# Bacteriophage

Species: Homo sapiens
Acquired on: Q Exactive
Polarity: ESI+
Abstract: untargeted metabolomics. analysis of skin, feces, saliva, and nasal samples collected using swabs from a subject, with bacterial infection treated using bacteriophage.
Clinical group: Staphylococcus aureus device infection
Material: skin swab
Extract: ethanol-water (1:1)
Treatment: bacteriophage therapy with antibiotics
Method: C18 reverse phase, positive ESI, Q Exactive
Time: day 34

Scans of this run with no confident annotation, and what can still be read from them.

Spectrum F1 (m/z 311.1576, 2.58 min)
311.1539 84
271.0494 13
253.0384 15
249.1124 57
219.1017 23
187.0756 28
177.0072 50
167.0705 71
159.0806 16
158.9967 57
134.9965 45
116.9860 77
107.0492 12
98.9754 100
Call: Small ions: 107.0492 C7H7O+.

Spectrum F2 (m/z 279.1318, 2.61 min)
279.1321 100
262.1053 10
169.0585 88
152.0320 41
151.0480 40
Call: Likely formula C12H20N2O4 ([M+Na]+, ion C12H20N2NaO4+). Confidence 0.85.
Annotated peaks: 151.0480: C5H8N2NaO2+; 152.0320: C5H7NNaO3+; 169.0585: C5H10N2NaO3+; 262.1053: C12H17NNaO4+; 279.1321: C12H20N2NaO4+ (precursor)

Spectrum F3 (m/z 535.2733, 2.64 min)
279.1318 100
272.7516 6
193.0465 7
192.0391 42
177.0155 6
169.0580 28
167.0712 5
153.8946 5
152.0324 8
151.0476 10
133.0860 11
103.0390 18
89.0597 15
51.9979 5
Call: Small ions: 133.0860 C6H13O3+, 103.0390 C4H7O3+, 89.0597 C4H9O2+.

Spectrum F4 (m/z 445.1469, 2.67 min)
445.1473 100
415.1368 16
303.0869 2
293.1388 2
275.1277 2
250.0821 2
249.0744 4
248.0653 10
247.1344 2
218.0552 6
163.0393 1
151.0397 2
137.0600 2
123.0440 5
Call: [M+Na]+ of C21H26O9; best candidate, uncertain: COc1cc(C(O)C(CO)Oc2c(OC)cc(C(=O)CCO)cc2OC)ccc1O. Confidence 0.53.
Annotated peaks: 123.0440: C7H7O2+; 137.0600: C8H9O2+; 151.0397: C8H7O3+; 163.0393: C9H7O3+; 218.0552: C10H11NaO4+•; 248.0653: C11H13NaO5+•; 249.0744: C11H14NaO5+; 275.1277: C16H19O4+; 293.1388: C16H21O5+; 303.0869: C16H15O6+; 415.1368: C20H24NaO8+; 445.1473: C21H26NaO9+ (precursor)
Chance of each structure for C21H26O9 [M+Na]+: COc1cc(C(O)C(CO)Oc2c(OC)cc(C(=O)CCO)cc2OC)ccc1O 0.53; none of these 0.47

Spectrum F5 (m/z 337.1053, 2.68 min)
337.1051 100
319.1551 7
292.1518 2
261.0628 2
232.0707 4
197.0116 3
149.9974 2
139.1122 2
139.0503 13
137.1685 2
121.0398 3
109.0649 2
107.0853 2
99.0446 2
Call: Small ions: 139.1122 C9H15O+, 139.0503 C6H7N2O2+, 109.0649 C7H9O+, 107.0853 C8H11+, 99.0446 C5H7O2+.

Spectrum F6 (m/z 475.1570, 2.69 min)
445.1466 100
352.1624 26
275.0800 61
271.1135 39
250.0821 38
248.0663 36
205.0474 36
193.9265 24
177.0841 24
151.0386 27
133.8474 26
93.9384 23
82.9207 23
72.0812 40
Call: Losses from the precursor: CH2O to 445.1466. Small ions: 72.0812 C4H10N+.

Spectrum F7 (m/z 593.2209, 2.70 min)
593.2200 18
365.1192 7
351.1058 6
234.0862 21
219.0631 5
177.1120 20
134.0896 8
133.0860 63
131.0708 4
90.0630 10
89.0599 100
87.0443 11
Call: Likely formula C27H38O13 ([M+Na]+, ion C27H38NaO13+). This scan alone may not settle the call. Confidence 0.87.
Annotated peaks: 87.0443: C4H7O2+; 89.0599: C4H9O2+; 131.0708: C6H11O3+; 133.0860: C6H13O3+; 177.1120: C8H17O4+; 219.0631: C10H12NaO4+; 234.0862: C11H15NaO4+•; 351.1058: C15H20NaO8+; 593.2200: C27H38NaO13+ (precursor)
Chance of each structure for C27H38O13 [M+Na]+: COc1cc(C(O)C(CO)Oc2c(OC)cc(CCCO)cc2OC)ccc1OC1OC(CO)C(O)C(O)C1O 0.18; none of these 0.82

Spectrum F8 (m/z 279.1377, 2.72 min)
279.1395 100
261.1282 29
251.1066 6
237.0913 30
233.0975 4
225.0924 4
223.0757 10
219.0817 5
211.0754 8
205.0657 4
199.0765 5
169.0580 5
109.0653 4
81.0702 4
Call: Likely formula C19H18O2 ([M+H]+, ion C19H19O2+). Confidence 0.83.
Annotated peaks: 81.0702: C6H9+; 109.0653: C7H9O+; 199.0765: C13H11O2+; 205.0657: C15H9O+; 211.0754: C14H11O2+; 223.0757: C15H11O2+; 237.0913: C16H13O2+; 251.1066: C17H15O2+; 261.1282: C19H17O+; 279.1395: C19H19O2+ (precursor)
Chance of each structure for C19H18O2 [M+H]+: Oc1ccc2cc1-c1cc(ccc1O)CCC=CC=CC2 0.24; none of these 0.76

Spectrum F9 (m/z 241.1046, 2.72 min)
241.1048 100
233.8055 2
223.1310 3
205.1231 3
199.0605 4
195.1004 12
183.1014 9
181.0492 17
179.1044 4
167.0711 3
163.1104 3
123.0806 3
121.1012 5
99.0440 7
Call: Likely formula C10H18O5 ([M+Na]+, ion C10H18NaO5+).

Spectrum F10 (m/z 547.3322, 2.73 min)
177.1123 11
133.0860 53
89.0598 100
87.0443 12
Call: [M+H]+ of C24H50O13; best candidate, uncertain: dodecaethylene glycol, OCCOCCOCCOCCOCCOCCOCCOCCOCCOCCOCCOCCO. Confidence 0.61.
Annotated peaks: 87.0443: C4H7O2+; 89.0598: C4H9O2+; 133.0860: C6H13O3+; 177.1123: C8H17O4+
Chance of each structure for C24H50O13 [M+H]+: dodecaethylene glycol, OCCOCCOCCOCCOCCOCCOCCOCCOCCOCCOCCOCCO 0.61; none of these 0.39

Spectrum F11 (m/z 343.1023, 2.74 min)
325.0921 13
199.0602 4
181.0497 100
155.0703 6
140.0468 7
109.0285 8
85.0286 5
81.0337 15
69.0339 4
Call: [M+H-H2O]+ of C15H20O10; a weak lead is COc1cc(C(=O)OCC2OC(O)C(O)C(O)C2O)cc(OC)c1O or something close to it. Confidence 0.59.
Annotated peaks: 69.0339: C4H5O+; 81.0337: C5H5O+; 85.0286: C4H5O2+; 109.0285: C6H5O2+; 155.0703: C8H11O3+; 181.0497: C9H9O4+; 199.0602: C9H11O5+; 325.0921: C15H17O8+
Chance of each structure for C15H20O10 [M+H-H2O]+: COc1cc(C(=O)OCC2OC(O)C(O)C(O)C2O)cc(OC)c1O 0.59; Benzoic acid + 1O, 2MeO, O-Hex, COc1cc(C(=O)OC2OC(CO)C(O)C(O)C2O)cc(OC)c1O 0.05; none of these 0.36

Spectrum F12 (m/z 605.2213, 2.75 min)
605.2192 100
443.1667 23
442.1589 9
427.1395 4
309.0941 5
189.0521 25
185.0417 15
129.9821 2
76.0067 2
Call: [M+Na]+ of C28H38O13; a weak lead is Tortoside B (Manglieside E), COc1cc(C2OCC(Cc3cc(OC)c(OC4OC(CO)C(O)C(O)C4O)c(OC)c3)C2CO)cc(OC)c1O or something close to it. Confidence 0.51.
Annotated peaks: 185.0417: C6H10NaO5+; 189.0521: C9H10NaO3+; 309.0941: C13H18NaO7+; 442.1589: C22H27NaO8+•; 443.1667: C22H28NaO8+; 605.2192: C28H38NaO13+ (precursor)
Chance of each structure for C28H38O13 [M+Na]+: Tortoside B (Manglieside E), COc1cc(C2OCC(Cc3cc(OC)c(OC4OC(CO)C(O)C(O)C4O)c(OC)c3)C2CO)cc(OC)c1O 0.19; 5,5'-Dimethoxylariciresinol 4-O-glucoside, COc1cc(CC2COC(c3cc(OC)c(OC4OC(CO)C(O)C(O)C4O)c(OC)c3)C2CO)cc(OC)c1O 0.15; COc1cc(C2CC(CO)C(Cc3cc(OC)c(OC4OC(CO)C(O)C(O)C4O)c(OC)c3)O2)cc(OC)c1O 0.07; none of these 0.59

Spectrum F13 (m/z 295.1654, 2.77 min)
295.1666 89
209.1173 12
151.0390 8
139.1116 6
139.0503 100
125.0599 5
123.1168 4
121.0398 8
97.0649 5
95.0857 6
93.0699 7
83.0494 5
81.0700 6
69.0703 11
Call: Candidate ion formulas, none certain: C15H23N2O4+ (100% of fragment height). Top candidate: [M+H]+ of C15H22N2O4. Assuming C15H23N2O4+: peaks explained: 209.1173 C12H17O3+, 151.0390 C8H7O3+, 139.1116 C9H15O+, 139.0503 C6H7N2O2+, 125.0599 C7H9O2+, 123.1168 C9H15+, 121.0398 C6H5N2O+, 97.0649 C6H9O+, 95.0857 C7H11+, 93.0699 C7H9+, 83.0494 C5H7O+, 81.0700 C6H9+, 69.0703 C5H9+.

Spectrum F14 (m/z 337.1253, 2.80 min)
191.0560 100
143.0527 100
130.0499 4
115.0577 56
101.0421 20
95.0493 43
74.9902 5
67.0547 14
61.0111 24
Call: Best ion formula, uncertain: C15H22NaO7+. This scan alone may not settle the call.

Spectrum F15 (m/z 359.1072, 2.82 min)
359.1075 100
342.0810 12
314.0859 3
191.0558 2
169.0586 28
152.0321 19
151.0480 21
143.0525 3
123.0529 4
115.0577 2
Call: Likely formula C13H24N2O4S2 ([M+Na]+, ion C13H24N2NaO4S2+). Confidence 0.82.
Annotated peaks: 115.0577: C6H11S+; 123.0529: C4H8N2NaO+; 143.0525: C7H11OS+; 151.0480: C5H8N2NaO2+; 152.0321: C5H7NNaO3+; 169.0586: C5H10N2NaO3+; 191.0558: C8H15OS2+; 314.0859: C12H21NNaO3S2+; 342.0810: C13H21NNaO4S2+; 359.1075: C13H24N2NaO4S2+ (precursor)

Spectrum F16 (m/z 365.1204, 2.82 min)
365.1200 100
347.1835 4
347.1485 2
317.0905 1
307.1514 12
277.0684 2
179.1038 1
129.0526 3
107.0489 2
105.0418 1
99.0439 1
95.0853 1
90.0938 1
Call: Likely formula C16H22O8 ([M+Na]+, ion C16H22NaO8+).

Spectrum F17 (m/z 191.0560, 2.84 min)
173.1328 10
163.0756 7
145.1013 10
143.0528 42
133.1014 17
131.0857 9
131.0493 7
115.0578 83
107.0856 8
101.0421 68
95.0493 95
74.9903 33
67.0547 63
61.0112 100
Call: Likely formula C8H14OS2 ([M+H]+, ion C8H15OS2+). Confidence 0.82.
Annotated peaks: 61.0112: C2H5S+; 67.0547: C5H7+; 74.9903: C2H3OS+; 95.0493: C6H7O+; 101.0421: C5H9S+; 107.0856: C8H11+; 115.0578: C6H11S+; 143.0528: C7H11OS+

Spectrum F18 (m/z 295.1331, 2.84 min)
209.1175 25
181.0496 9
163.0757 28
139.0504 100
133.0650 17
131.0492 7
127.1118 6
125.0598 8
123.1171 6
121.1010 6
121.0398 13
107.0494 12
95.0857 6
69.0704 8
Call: Composition C19H19O3+; not identified further. This scan alone may not settle the call.

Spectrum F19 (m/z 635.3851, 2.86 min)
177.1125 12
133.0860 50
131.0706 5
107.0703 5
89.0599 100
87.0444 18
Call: Likely HO-PEG14-OH, OCCOCCOCCOCCOCCOCCOCCOCCOCCOCCOCCOCCOCCOCCO (C28H58O15, [M+H]+). Class: Organooxygen compounds. Confidence 0.83.
Annotated peaks: 87.0444: C4H7O2+; 89.0599: C4H9O2+ (piece *CCOCCO); 107.0703: C4H11O3+ (piece *OCCOCCO); 131.0706: C6H11O3+; 133.0860: C6H13O3+ (piece *CCOCCOCCO); 177.1125: C8H17O4+ (piece *CCOCCOCCOCCO)
Chance of each structure for C28H58O15 [M+H]+: HO-PEG14-OH, OCCOCCOCCOCCOCCOCCOCCOCCOCCOCCOCCOCCOCCOCCO 0.83; none of these 0.17

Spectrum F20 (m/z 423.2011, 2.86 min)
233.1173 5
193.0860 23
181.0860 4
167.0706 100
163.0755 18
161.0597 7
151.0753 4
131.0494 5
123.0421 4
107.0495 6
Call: [M+H]+ of C22H30O8; best candidate, uncertain: 5,5'-Dimethoxysecoisolariciresinol, COc1cc(CC(CO)C(CO)Cc2cc(OC)c(O)c(OC)c2)cc(OC)c1O. Class: Dibenzylbutane lignans. Confidence 0.56.
Annotated peaks: 107.0495: C7H7O+; 131.0494: C9H7O+; 151.0753: C9H11O2+; 161.0597: C10H9O2+; 163.0755: C10H11O2+; 167.0706: C9H11O3+; 181.0860: C10H13O3+; 193.0860: C11H13O3+; 233.1173: C14H17O3+
Chance of each structure for C22H30O8 [M+H]+: 5,5'-Dimethoxysecoisolariciresinol, COc1cc(CC(CO)C(CO)Cc2cc(OC)c(O)c(OC)c2)cc(OC)c1O 0.56; COc1cc(CC(O)C(O)CC(O)CCc2cc(OC)c(O)c(OC)c2)ccc1O 0.04; none of these 0.40

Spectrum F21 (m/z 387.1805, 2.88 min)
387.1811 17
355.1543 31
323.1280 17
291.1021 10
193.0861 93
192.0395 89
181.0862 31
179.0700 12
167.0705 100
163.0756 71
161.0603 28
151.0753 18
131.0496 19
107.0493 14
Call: Best ion formula, uncertain: C22H27O6+. Confidence 0.63.
Annotated peaks: 107.0493: C7H7O+; 131.0496: C9H7O+; 151.0753: C9H11O2+; 161.0603: C10H9O2+; 163.0756: C10H11O2+; 167.0705: C9H11O3+; 179.0700: C10H11O3+; 181.0862: C10H13O3+; 193.0861: C11H13O3+; 291.1021: C19H15O3+; 323.1280: C20H19O4+; 355.1543: C21H23O5+; 387.1811: C22H27O6+ (precursor)

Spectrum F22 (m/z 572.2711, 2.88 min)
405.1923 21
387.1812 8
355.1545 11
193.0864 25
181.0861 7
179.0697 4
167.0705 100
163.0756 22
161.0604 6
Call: [M+NH4]+ of C27H38O12; a weak lead is Ssioriside, COc1cc(CC(CO)C(COC2OCC(O)C(O)C2O)Cc2cc(OC)c(O)c(OC)c2)cc(OC)c1O or something close to it. Confidence 0.69.
Annotated peaks: 161.0604: C10H9O2+; 163.0756: C10H11O2+; 167.0705: C9H11O3+; 179.0697: C10H11O3+; 181.0861: C10H13O3+; 193.0864: C11H13O3+; 405.1923: C22H29O7+
Chance of each structure for C27H38O12 [M+NH4]+: Ssioriside, COc1cc(CC(CO)C(COC2OCC(O)C(O)C2O)Cc2cc(OC)c(O)c(OC)c2)cc(OC)c1O 0.69; none of these 0.31

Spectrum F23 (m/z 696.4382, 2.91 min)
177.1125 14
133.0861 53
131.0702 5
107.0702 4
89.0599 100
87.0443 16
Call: Likely HO-PEG15-OH, OCCOCCOCCOCCOCCOCCOCCOCCOCCOCCOCCOCCOCCOCCOCCO (C30H62O16, [M+NH4]+). Confidence 0.89.
Annotated peaks: 87.0443: C4H7O2+; 89.0599: C4H9O2+ (piece *CCOCCO); 107.0702: C4H11O3+ (piece *OCCOCCO); 131.0702: C6H11O3+; 133.0861: C6H13O3+ (piece *CCOCCOCCO); 177.1125: C8H17O4+ (piece *CCOCCOCCOCCO)
Chance of each structure for C30H62O16 [M+NH4]+: HO-PEG15-OH, OCCOCCOCCOCCOCCOCCOCCOCCOCCOCCOCCOCCOCCOCCOCCO 0.89; none of these 0.11

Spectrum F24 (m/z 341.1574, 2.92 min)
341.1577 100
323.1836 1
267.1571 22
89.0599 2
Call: Best ion formula, uncertain: C15H26NaO7+. Confidence 0.64.
Annotated peaks: 89.0599: C4H9O2+; 267.1571: C13H24NaO4+; 341.1577: C15H26NaO7+ (precursor)

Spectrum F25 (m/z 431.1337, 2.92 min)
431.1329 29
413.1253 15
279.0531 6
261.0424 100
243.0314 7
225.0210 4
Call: Composition C22H23O9+; not identified further. This scan alone may not settle the call. Some main peaks are unassigned, so the spectrum may be mixed.

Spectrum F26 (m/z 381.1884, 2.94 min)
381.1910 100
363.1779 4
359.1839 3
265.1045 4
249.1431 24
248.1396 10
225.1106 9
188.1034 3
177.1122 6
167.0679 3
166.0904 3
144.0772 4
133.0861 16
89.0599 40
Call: Likely formula C18H30O7 ([M+Na]+, ion C18H30NaO7+). Confidence 0.74.
Annotated peaks: 89.0599: C4H9O2+; 133.0861: C6H13O3+; 167.0679: C7H12NaO3+; 177.1122: C8H17O4+; 225.1106: C10H18NaO4+; 265.1045: C12H18NaO5+; 363.1779: C18H28NaO6+; 381.1910: C18H30NaO7+ (precursor)

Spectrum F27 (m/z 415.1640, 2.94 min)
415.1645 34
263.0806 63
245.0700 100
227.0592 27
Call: Candidate ion formulas, none certain: C16H33O8P2+ (100% of fragment height).

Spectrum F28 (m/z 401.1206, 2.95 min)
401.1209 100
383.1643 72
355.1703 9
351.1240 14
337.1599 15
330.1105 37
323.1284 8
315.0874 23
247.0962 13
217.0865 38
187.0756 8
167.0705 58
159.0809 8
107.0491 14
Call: Likely formula C19H22O8 ([M+Na]+, ion C19H22NaO8+). Confidence 0.79.
Annotated peaks: 107.0491: C7H7O+; 159.0809: C11H11O+; 167.0705: C9H11O3+; 187.0756: C12H11O2+; 217.0865: C13H13O3+; 247.0962: C14H15O4+; 315.0874: C17H15O6+; 330.1105: C18H18O6+•; 401.1209: C19H22NaO8+ (precursor)

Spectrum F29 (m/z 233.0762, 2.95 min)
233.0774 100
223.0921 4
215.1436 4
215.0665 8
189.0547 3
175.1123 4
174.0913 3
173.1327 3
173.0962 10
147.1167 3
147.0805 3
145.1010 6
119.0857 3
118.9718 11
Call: Losses from the precursor: H2O to 215.0665. Small ions: 119.0857 C9H11+.
